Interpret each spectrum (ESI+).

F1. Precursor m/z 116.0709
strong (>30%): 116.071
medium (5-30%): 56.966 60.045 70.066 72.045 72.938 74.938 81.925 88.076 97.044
Best ion formula, uncertain: C5H10NO2+. Elutes at 4.0 min.

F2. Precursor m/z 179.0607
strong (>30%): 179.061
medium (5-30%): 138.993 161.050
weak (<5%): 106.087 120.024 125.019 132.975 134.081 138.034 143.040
Neutral losses: H2O to 161.050, 2 H2O to 143.040. Low-mass fragments fit 134.081 C5H12NO3+, 106.087 C4H12NO2+. Elutes at 4.0 min.

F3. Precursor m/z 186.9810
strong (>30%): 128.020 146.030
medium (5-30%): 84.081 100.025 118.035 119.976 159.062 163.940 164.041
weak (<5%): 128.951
Likely inorganic or metal-containing ion. A better scan would help confirm this. Elutes at 4.0 min.

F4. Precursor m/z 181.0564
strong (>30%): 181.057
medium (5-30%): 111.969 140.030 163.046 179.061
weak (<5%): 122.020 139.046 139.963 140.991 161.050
Neutral losses: H2O to 163.046, HF to 161.050, C2H2O to 139.046. Elutes at 4.0 min.

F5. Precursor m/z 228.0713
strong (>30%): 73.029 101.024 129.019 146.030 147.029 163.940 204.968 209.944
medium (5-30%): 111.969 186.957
Ion formula C6H14NO8+; adduct and structure open. Elutes at 4.0 min.

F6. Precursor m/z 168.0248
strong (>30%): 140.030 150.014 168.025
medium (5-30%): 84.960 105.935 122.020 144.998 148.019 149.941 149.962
Best ion formula, uncertain: C4H11NO2PS+. Elutes at 4.0 min.

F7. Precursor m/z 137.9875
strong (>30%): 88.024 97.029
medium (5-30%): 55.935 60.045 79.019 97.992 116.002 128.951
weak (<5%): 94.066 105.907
Likely inorganic or metal-containing ion. A better scan would help confirm this. Elutes at 4.0 min.

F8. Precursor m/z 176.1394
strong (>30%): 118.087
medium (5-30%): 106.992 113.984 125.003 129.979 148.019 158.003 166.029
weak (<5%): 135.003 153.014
Best ion formula, uncertain: C7H18N3O2+. This ion alone may not settle the call. Elutes at 4.0 min.
Assigned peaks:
- 118.087: C5H12NO2+ (loss of C2H6N2)

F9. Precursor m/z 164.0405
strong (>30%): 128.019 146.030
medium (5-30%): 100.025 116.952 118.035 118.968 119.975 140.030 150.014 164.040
Neutral losses: H2O to 146.030, 2 H2O to 128.019, CH2O2 to 118.035. Elutes at 4.1 min.

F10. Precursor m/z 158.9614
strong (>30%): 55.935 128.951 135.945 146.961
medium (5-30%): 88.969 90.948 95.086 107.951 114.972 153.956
Likely inorganic or metal-containing ion. Elutes at 4.1 min.

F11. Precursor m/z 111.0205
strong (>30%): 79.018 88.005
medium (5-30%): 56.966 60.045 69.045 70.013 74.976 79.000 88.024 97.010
No annotation. Elutes at 4.1 min.

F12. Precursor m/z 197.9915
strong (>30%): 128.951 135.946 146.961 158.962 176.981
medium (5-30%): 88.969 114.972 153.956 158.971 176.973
Likely inorganic or metal-containing ion. Elutes at 4.1 min.

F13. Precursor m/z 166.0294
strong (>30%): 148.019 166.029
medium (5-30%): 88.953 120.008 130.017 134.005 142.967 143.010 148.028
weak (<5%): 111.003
Neutral losses: H2O to 148.019, CH4O to 134.005. Elutes at 4.1 min.

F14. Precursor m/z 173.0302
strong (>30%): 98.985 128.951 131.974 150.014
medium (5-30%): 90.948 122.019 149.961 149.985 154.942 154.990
Likely inorganic or metal-containing ion. Elutes at 4.1 min.

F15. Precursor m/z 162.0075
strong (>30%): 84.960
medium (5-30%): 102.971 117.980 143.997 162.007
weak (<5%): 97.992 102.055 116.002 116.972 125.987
Likely inorganic or metal-containing ion. Elutes at 4.1 min.

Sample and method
Organism or sample type: Gossypium
Acquired on: Q Exactive
Preparation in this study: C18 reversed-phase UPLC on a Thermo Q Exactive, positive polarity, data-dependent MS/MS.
Material: cotton leaves
Method: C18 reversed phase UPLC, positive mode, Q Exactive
Project: Massive Cotton pos gutcontent faeces
